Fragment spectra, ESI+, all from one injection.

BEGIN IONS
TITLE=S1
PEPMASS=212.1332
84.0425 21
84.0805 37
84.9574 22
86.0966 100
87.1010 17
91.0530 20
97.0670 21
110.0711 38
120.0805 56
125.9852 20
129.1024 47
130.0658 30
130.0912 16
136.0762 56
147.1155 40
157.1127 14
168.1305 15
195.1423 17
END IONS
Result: Formula: undetermined. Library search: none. Retention time: 0.7 min.

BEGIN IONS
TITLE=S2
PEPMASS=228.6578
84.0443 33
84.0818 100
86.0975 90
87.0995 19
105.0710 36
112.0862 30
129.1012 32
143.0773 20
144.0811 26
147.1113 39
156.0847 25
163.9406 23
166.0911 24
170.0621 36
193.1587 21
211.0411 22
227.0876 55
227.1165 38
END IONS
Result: Formula: undetermined. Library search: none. Retention time: 1.8 min.

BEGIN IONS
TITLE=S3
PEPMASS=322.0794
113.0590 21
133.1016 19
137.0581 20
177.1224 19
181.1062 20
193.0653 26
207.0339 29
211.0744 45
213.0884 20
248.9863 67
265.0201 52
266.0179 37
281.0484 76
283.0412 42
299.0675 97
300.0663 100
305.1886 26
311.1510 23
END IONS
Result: Losses from the precursor: C4H8 to 266.0179. Formula: undetermined. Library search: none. Retention time: 3.4 min.

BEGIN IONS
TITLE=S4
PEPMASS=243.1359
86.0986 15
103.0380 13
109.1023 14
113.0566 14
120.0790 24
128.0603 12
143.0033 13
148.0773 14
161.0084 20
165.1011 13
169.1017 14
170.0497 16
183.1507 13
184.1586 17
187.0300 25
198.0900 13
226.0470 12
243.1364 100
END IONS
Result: Low-mass fragments fit 169.1017 C13H13+, 109.1023 C8H13+. Formula: undetermined. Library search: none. Retention time: 5.3 min.

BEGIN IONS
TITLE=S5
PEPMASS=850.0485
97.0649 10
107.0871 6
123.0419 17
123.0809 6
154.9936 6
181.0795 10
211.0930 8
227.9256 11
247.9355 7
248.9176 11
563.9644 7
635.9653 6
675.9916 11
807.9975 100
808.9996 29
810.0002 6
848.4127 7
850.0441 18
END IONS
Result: Losses from the precursor: C3H6 to 807.9975. Low-mass fragments fit 123.0809 C8H11O+. Formula: undetermined. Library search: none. Retention time: 9.6 min.

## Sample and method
Organism: Eggerthella lenta
Acquired on: maXis
Preparation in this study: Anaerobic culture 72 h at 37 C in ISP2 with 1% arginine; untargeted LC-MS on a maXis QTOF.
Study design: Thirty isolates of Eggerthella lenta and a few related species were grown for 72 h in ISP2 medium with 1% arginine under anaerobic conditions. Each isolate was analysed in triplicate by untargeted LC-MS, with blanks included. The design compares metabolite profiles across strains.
Medium: ISP2 with 1% arginine
Strain: CC86D54
Setting: anaerobic, 37 C
Method: maXis
Time: 72 h
Project: UCSF E lenta cultures of 30 isolates
Keywords: culture
